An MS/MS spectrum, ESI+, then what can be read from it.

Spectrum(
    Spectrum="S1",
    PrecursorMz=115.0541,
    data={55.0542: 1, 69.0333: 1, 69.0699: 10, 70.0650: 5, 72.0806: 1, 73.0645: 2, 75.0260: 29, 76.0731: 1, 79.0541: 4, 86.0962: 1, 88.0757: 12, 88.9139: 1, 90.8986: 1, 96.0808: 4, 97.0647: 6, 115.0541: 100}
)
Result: Not annotated. tR 472 s.

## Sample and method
The study covers: Aspergillaceae sp., Meruliaceae sp.
Mass spectrometer: Q Exactive Plus
Sample: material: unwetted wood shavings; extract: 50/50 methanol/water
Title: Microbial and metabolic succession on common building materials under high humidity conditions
Tags: metabolomics, built environment, wood
